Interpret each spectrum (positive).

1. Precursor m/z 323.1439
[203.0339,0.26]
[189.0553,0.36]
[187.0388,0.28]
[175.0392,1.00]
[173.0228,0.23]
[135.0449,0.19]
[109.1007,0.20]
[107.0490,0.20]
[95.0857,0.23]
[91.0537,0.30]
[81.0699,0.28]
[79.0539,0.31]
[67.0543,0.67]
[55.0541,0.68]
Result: Low-mass fragments fit 109.1007 C8H13+, 95.0857 C7H11+, 91.0537 C7H7+, 81.0699 C6H9+, 79.0539 C6H7+, 67.0543 C5H7+, 55.0541 C4H7+. Commonly read as 91.0537 (benzyl or tropylium), though other structures fit. Formula: undetermined. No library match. RT = 3.8 min

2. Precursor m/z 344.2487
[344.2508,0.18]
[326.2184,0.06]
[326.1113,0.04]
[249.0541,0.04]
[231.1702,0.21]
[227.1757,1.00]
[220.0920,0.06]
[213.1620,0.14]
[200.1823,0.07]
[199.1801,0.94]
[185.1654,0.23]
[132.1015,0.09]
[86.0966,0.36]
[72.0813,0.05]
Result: Low-mass fragments fit 86.0966 C5H12N+, 72.0813 C4H10N+. Commonly read as 86.0966 (leucine or isoleucine immonium), though other structures fit. Formula: undetermined. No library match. RT = 3.7 min

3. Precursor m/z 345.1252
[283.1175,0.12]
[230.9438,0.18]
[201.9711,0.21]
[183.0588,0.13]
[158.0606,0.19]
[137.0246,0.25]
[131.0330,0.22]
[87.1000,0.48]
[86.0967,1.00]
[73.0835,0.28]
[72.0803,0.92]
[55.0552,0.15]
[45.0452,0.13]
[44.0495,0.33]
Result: Low-mass fragments fit 86.0967 C5H12N+, 72.0803 C4H10N+, 55.0552 C4H7+, 44.0495 C2H6N+. Commonly read as 86.0967 (leucine or isoleucine immonium), though other structures fit. Formula: undetermined. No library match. RT = 3.9 min

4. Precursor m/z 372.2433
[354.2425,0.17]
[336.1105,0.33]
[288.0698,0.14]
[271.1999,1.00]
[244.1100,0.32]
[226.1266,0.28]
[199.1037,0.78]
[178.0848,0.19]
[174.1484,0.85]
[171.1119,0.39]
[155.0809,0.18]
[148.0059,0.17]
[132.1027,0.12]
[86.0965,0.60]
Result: Low-mass fragments fit 132.1027 C6H14NO2+, 86.0965 C5H12N+. Commonly read as 86.0965 (leucine or isoleucine immonium), though other structures fit. Formula: undetermined. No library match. RT = 3.7 min

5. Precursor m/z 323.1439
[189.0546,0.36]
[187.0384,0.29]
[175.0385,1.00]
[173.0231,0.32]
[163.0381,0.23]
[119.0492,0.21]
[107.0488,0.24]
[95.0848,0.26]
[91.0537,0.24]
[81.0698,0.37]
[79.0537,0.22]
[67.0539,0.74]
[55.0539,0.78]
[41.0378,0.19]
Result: Low-mass fragments fit 95.0848 C7H11+, 91.0537 C7H7+, 81.0698 C6H9+, 79.0537 C6H7+, 67.0539 C5H7+, 55.0539 C4H7+, 41.0378 C3H5+. Commonly read as 91.0537 (benzyl or tropylium), though other structures fit. Formula: undetermined. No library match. RT = 3.8 min

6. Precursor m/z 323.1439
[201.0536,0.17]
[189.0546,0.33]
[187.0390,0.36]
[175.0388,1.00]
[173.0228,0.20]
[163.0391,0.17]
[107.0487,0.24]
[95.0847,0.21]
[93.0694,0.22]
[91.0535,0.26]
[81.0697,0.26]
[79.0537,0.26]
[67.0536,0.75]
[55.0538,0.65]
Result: Low-mass fragments fit 95.0847 C7H11+, 93.0694 C7H9+, 91.0535 C7H7+, 81.0697 C6H9+, 79.0537 C6H7+, 67.0536 C5H7+, 55.0538 C4H7+. Commonly read as 91.0535 (benzyl or tropylium), though other structures fit. Formula: undetermined. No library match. RT = 3.9 min

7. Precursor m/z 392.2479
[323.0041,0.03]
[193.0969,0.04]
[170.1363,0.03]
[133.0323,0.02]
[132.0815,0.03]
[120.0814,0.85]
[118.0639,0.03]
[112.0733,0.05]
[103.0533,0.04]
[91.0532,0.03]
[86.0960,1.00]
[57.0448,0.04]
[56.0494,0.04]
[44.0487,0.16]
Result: Low-mass fragments fit 120.0814 C8H10N+, 86.0960 C5H12N+, 44.0487 C2H6N+. Commonly read as 120.0814 (phenylalanine immonium), 86.0960 (leucine or isoleucine immonium), though other structures fit. Formula: undetermined. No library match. RT = 3.7 min

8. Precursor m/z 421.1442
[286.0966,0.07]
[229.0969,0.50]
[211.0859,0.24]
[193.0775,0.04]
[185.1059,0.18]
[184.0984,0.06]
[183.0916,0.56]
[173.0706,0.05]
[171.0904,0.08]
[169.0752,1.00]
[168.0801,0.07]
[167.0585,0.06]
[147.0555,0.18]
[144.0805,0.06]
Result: Low-mass fragments fit 144.0805 C10H10N+. Candidate ion formulas, none certain: C16H25N2O11+ 0.40. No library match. RT = 3.7 min

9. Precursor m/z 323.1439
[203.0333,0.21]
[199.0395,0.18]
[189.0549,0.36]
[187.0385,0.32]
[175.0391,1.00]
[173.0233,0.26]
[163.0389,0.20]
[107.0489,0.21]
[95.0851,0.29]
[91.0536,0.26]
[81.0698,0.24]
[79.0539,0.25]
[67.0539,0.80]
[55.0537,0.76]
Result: Low-mass fragments fit 95.0851 C7H11+, 91.0536 C7H7+, 81.0698 C6H9+, 79.0539 C6H7+, 67.0539 C5H7+, 55.0537 C4H7+. Commonly read as 91.0536 (benzyl or tropylium), though other structures fit. Formula: undetermined. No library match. RT = 3.9 min

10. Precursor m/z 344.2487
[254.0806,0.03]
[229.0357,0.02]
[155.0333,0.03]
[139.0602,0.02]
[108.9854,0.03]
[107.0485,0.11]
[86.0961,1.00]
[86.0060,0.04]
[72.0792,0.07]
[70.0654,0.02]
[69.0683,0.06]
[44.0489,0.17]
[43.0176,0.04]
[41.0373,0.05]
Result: Low-mass fragments fit 86.0961 C5H12N+, 44.0489 C2H6N+. Commonly read as 86.0961 (leucine or isoleucine immonium), though other structures fit. Formula: undetermined. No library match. RT = 3.7 min

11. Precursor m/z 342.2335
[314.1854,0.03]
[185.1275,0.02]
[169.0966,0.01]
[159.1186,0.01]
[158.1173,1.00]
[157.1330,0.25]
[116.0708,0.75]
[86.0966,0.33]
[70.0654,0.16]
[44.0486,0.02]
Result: Low-mass fragments fit 116.0708 C5H10NO2+, 86.0966 C5H12N+, 70.0654 C4H8N+. Commonly read as 86.0966 (leucine or isoleucine immonium), 70.0654 (proline immonium), though other structures fit. Formula: undetermined. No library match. RT = 3.7 min

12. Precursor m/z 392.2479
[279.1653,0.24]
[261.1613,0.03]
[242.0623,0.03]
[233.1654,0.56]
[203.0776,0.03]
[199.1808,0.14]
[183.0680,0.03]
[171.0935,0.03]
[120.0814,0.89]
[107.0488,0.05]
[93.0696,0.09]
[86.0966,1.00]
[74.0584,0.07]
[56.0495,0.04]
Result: Low-mass fragments fit 120.0814 C8H10N+, 93.0696 C7H9+, 86.0966 C5H12N+. Commonly read as 120.0814 (phenylalanine immonium), 86.0966 (leucine or isoleucine immonium), though other structures fit. Formula: undetermined. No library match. RT = 3.7 min

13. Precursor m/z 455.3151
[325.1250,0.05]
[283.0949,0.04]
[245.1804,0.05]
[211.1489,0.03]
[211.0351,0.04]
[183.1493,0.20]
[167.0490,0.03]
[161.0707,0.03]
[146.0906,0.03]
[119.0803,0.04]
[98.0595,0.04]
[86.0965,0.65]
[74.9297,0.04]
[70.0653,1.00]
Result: Low-mass fragments fit 86.0965 C5H12N+, 70.0653 C4H8N+. Commonly read as 86.0965 (leucine or isoleucine immonium), 70.0653 (proline immonium), though other structures fit. Formula: undetermined. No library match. RT = 3.7 min

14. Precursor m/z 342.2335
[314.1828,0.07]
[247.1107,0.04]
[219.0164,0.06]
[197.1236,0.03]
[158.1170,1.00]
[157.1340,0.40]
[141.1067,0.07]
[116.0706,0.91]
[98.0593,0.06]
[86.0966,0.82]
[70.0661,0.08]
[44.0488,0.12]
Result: Low-mass fragments fit 157.1340 C8H17N2O+, 116.0706 C5H10NO2+, 86.0966 C5H12N+, 70.0661 C4H8N+, 44.0488 C2H6N+. Commonly read as 86.0966 (leucine or isoleucine immonium), though other structures fit. Formula: undetermined. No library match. RT = 3.8 min

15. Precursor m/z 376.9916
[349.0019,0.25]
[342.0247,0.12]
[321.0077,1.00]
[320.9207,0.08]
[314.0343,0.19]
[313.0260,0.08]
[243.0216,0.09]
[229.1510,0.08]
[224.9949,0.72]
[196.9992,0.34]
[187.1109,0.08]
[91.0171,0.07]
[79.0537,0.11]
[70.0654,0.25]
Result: Low-mass fragments fit 79.0537 C6H7+, 70.0654 C4H8N+. Commonly read as 70.0654 (proline immonium), though other structures fit. Formula: undetermined. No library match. RT = 3.7 min

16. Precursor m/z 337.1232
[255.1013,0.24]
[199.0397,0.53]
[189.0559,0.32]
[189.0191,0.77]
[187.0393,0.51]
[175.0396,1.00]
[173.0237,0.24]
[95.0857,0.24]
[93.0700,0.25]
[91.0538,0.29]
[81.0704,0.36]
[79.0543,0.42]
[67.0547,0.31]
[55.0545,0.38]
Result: Likely metal adduct ion. Estimated probability 0.54. RT = 3.9 min

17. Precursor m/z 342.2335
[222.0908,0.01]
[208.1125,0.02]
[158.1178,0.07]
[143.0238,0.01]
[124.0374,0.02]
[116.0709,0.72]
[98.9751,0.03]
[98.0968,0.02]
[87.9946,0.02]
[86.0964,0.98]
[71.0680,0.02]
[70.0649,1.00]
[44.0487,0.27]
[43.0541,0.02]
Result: Low-mass fragments fit 116.0709 C5H10NO2+, 86.0964 C5H12N+, 70.0649 C4H8N+, 44.0487 C2H6N+. Commonly read as 86.0964 (leucine or isoleucine immonium), 70.0649 (proline immonium), though other structures fit. Formula: undetermined. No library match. RT = 3.7 min

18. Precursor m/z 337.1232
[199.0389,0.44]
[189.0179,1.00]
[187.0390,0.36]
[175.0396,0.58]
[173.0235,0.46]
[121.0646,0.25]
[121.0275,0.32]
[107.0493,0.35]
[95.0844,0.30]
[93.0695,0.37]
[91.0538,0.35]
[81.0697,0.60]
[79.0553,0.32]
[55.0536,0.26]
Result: Likely metal adduct ion. Estimated probability 0.54. RT = 3.9 min

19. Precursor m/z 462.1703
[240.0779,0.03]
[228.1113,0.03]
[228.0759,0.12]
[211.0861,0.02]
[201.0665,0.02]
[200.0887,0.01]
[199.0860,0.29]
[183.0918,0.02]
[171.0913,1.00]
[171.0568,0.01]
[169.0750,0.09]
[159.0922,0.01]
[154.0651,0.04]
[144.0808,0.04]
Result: Low-mass fragments fit 171.0913 C11H11N2+. Candidate ion formulas, none certain: C18H28N3O11+ 0.45. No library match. RT = 3.9 min

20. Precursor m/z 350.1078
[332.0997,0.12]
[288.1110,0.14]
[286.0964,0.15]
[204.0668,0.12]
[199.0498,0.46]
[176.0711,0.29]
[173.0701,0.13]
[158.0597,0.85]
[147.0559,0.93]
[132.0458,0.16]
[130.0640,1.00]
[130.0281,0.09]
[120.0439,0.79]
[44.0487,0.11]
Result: Candidate ion formulas, none certain: C17H15F3N3O2+ 0.68; C12H21N3O7P+ 0.10. If right, neutral C17H14F3N3O2, [M+H]+. Assuming C17H15F3N3O2+: main product ions: 199.0498 C11H7N2O2+, 158.0597 C10H8NO+, 130.0640 C9H8N+, 120.0439 C7H6NO+. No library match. RT = 3.7 min

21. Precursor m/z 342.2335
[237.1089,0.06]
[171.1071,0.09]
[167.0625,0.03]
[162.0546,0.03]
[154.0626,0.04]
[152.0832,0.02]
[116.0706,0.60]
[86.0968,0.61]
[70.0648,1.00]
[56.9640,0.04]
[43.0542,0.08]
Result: Low-mass fragments fit 116.0706 C5H10NO2+, 86.0968 C5H12N+, 70.0648 C4H8N+, 43.0542 C3H7+. Commonly read as 86.0968 (leucine or isoleucine immonium), 70.0648 (proline immonium), though other structures fit. Formula: undetermined. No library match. RT = 3.8 min

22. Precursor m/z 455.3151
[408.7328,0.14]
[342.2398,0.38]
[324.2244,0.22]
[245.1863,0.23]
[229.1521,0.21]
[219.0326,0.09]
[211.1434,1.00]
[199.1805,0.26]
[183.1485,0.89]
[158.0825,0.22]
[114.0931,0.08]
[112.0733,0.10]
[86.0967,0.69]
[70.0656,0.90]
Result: Low-mass fragments fit 86.0967 C5H12N+, 70.0656 C4H8N+. Commonly read as 86.0967 (leucine or isoleucine immonium), 70.0656 (proline immonium), though other structures fit. Formula: undetermined. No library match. RT = 3.7 min

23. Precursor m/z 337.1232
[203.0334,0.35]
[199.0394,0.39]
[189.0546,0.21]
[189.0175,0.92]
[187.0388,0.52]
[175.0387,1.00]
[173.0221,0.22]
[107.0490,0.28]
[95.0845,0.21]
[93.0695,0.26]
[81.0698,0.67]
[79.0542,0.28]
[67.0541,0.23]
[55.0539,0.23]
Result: Likely metal adduct ion. Estimated probability 0.54. RT = 3.9 min

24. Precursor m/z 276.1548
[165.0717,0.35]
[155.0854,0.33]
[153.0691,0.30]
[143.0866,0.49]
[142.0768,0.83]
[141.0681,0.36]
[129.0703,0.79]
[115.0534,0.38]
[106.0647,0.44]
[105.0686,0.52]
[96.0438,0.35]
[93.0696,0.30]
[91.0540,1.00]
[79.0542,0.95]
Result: Low-mass fragments fit 129.0703 C10H9+, 106.0647 C7H8N+, 93.0696 C7H9+, 79.0542 C6H7+. Candidate ion formulas, none certain: C11H22N3O5+ 0.14. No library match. RT = 3.8 min

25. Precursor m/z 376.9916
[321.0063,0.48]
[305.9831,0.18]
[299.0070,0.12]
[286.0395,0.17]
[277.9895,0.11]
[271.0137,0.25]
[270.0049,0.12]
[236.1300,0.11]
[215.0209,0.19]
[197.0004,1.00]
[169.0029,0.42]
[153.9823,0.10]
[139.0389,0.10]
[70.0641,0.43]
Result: Low-mass fragments fit 70.0641 C4H8N+. Commonly read as 70.0641 (proline immonium), though other structures fit. Formula: undetermined. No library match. RT = 3.7 min

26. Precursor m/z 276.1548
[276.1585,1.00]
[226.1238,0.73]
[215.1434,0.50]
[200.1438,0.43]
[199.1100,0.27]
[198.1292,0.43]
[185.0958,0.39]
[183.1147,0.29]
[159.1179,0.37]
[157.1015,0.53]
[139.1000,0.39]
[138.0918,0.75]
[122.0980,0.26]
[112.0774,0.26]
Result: Low-mass fragments fit 157.1015 C12H13+, 138.0918 C8H12NO+. Formula: undetermined. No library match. RT = 3.8 min

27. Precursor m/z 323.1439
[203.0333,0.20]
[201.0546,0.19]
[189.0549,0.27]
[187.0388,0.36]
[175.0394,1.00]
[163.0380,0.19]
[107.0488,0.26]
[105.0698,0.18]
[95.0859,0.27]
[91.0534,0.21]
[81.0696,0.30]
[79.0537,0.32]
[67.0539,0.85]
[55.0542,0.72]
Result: Low-mass fragments fit 105.0698 C8H9+, 95.0859 C7H11+, 91.0534 C7H7+, 81.0696 C6H9+, 79.0537 C6H7+, 67.0539 C5H7+, 55.0542 C4H7+. Commonly read as 91.0534 (benzyl or tropylium), though other structures fit. Formula: undetermined. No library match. RT = 3.9 min

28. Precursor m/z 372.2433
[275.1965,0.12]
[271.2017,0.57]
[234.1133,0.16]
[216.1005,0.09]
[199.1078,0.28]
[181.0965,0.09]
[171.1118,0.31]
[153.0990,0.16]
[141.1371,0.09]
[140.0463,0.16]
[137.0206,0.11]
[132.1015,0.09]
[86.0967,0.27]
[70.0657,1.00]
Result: Low-mass fragments fit 86.0967 C5H12N+, 70.0657 C4H8N+. Commonly read as 86.0967 (leucine or isoleucine immonium), 70.0657 (proline immonium), though other structures fit. Formula: undetermined. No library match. RT = 3.7 min

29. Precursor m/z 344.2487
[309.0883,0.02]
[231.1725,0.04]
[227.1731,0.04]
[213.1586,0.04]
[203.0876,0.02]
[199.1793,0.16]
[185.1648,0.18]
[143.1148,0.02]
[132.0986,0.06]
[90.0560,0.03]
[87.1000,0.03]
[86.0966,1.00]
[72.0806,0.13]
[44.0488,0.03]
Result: Low-mass fragments fit 86.0966 C5H12N+, 72.0806 C4H10N+. Commonly read as 86.0966 (leucine or isoleucine immonium), though other structures fit. Formula: undetermined. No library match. RT = 3.6 min

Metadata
Species: Penicillium atrosanguineum
Mass spectrometer: 6545 Q-TOF LC/MS
Preparation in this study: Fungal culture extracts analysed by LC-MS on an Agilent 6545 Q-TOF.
Title: Phoenicin switch: Penicillium atrosanguineum on various growth media
Repository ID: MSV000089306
